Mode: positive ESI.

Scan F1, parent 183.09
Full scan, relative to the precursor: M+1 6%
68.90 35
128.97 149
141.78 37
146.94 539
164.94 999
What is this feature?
Ion formula probably C6H15O6+. This spectrum alone may not be enough to confirm it. It comes off at 1991 s. CE 35.

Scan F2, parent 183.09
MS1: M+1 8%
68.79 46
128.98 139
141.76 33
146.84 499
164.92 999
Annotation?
Ion formula probably C6H15O6+. This spectrum alone may not be enough to confirm it. It comes off at 2032 s. CE 35.

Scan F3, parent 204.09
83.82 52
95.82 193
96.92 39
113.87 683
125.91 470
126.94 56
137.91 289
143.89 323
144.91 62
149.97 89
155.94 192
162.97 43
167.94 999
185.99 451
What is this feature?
Ion formula probably C8H14NO5+. This spectrum alone may not be enough to confirm it. It comes off at 1931 s. CE 35.

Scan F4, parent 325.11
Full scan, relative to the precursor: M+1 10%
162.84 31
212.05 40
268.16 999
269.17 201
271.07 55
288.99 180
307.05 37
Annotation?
Ion formula probably C12H21O10+. This spectrum alone may not be enough to confirm it. It comes off at 1951 s. CE 35.

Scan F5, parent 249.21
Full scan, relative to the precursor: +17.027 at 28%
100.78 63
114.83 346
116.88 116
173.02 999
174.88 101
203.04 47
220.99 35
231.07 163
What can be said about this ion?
Ion formula probably C13H29O4+. This spectrum alone may not be enough to confirm it. It comes off at 2024 s. CE 35.

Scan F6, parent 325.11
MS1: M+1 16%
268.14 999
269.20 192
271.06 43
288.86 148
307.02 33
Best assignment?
Ion formula probably C12H21O10+. This spectrum alone may not be enough to confirm it. It comes off at 1981 s. CE 35.

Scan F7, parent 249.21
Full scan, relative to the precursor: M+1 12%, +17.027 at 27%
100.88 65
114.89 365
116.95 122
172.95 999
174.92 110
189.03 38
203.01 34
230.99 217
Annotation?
Ion formula probably C13H29O4+. This spectrum alone may not be enough to confirm it. It comes off at 1957 s. CE 35.

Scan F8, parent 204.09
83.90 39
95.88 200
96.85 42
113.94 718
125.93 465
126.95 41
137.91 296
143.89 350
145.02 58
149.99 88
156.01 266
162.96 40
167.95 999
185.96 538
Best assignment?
Ion formula probably C8H14NO5+. This spectrum alone may not be enough to confirm it. It comes off at 1926 s. CE 35.

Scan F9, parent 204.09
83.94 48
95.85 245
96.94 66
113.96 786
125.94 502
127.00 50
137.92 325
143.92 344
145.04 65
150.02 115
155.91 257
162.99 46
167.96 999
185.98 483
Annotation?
Ion formula probably C8H14NO5+. This spectrum alone may not be enough to confirm it. It comes off at 1898 s. CE 35.

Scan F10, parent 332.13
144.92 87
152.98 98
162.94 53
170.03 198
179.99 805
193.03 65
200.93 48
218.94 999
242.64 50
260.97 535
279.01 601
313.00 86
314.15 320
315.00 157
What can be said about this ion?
Ion formula probably C14H22NO8+. This spectrum alone may not be enough to confirm it. It comes off at 1875 s. CE 35.

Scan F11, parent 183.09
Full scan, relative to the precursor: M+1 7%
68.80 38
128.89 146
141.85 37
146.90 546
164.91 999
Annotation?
Ion formula probably C6H15O6+. This spectrum alone may not be enough to confirm it. It comes off at 1893 s. CE 35.

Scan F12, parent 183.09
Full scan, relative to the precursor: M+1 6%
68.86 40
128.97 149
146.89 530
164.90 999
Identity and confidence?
Ion formula probably C6H15O6+. This spectrum alone may not be enough to confirm it. It comes off at 1966 s. CE 35.

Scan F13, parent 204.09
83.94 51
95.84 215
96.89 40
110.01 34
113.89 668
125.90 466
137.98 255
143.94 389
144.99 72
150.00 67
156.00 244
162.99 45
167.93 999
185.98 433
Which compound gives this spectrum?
Ion formula probably C8H14NO5+. This spectrum alone may not be enough to confirm it. It comes off at 2037 s. CE 35.

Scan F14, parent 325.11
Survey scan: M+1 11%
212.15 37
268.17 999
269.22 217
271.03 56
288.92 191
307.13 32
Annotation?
Ion formula probably C12H21O10+. This spectrum alone may not be enough to confirm it. It comes off at 1920 s. CE 35.

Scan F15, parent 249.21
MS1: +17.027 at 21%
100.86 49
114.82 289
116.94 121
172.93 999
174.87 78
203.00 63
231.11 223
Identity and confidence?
Ion formula probably C13H29O4+. This spectrum alone may not be enough to confirm it. It comes off at 1977 s. CE 35.

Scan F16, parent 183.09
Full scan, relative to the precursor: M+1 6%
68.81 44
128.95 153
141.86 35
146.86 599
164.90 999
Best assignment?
Ion formula probably C6H15O6+. This spectrum alone may not be enough to confirm it. It comes off at 1903 s. CE 35.

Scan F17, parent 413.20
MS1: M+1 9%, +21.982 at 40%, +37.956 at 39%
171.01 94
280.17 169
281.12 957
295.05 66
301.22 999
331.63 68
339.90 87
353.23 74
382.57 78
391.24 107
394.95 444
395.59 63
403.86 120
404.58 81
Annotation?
Ion formula probably C18H29N4O7+. This spectrum alone may not be enough to confirm it. It comes off at 1908 s. CE 35.

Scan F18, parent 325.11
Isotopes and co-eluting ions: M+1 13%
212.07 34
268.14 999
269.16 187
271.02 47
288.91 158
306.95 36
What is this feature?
Ion formula probably C12H21O10+. This spectrum alone may not be enough to confirm it. It comes off at 1955 s. CE 35.

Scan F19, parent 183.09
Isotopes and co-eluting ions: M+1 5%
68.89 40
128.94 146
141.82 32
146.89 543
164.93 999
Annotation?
Ion formula probably C6H15O6+. This spectrum alone may not be enough to confirm it. It comes off at 1971 s. CE 35.

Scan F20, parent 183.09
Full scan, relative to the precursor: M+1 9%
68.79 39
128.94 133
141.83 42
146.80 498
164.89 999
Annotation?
Ion formula probably C6H15O6+. This spectrum alone may not be enough to confirm it. It comes off at 2027 s. CE 35.

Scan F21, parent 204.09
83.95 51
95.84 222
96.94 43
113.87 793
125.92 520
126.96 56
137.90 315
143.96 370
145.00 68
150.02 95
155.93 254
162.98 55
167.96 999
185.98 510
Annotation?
Ion formula probably C8H14NO5+. This spectrum alone may not be enough to confirm it. It comes off at 1903 s. CE 35.

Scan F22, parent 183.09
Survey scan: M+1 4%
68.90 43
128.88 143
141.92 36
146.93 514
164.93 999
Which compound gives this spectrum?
Ion formula probably C6H15O6+. This spectrum alone may not be enough to confirm it. It comes off at 1935 s. CE 35.

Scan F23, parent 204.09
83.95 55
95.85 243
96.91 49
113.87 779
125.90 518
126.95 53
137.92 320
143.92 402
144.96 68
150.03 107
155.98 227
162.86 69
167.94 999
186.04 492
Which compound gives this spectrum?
Ion formula probably C8H14NO5+. This spectrum alone may not be enough to confirm it. It comes off at 1976 s. CE 35.

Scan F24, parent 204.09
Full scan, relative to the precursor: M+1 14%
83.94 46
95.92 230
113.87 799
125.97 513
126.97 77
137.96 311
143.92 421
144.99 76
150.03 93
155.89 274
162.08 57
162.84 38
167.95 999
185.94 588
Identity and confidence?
Ion formula probably C8H14NO5+. This spectrum alone may not be enough to confirm it. It comes off at 2014 s. CE 35.

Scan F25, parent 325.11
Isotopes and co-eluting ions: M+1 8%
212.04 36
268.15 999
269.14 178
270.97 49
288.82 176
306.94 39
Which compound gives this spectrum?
Ion formula probably C12H21O10+. This spectrum alone may not be enough to confirm it. It comes off at 1893 s. CE 35.

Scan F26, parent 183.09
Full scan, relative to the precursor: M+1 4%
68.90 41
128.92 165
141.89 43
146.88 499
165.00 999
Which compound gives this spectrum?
Ion formula probably C6H15O6+. This spectrum alone may not be enough to confirm it. It comes off at 1931 s. CE 35.

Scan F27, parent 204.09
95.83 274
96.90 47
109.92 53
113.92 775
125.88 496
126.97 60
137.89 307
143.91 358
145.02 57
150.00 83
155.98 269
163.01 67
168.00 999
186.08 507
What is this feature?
Ion formula probably C8H14NO5+. This spectrum alone may not be enough to confirm it. It comes off at 1972 s. CE 35.

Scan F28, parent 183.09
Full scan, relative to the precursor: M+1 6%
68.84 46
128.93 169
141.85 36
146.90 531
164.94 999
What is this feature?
Ion formula probably C6H15O6+. This spectrum alone may not be enough to confirm it. It comes off at 1996 s. CE 35.

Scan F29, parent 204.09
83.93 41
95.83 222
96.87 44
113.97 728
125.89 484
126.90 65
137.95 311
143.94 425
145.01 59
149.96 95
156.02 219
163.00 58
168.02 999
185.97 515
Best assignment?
Ion formula probably C8H14NO5+. This spectrum alone may not be enough to confirm it. It comes off at 2009 s. CE 35.

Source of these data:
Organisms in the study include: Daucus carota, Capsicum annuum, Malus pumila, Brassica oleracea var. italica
Instrument: LTQ-FT (Thermo Fisher Scientific)
Sample: tissue: fruit; isolate: KDRI2022_SE62_KP001; organism: Malus pumila
Project: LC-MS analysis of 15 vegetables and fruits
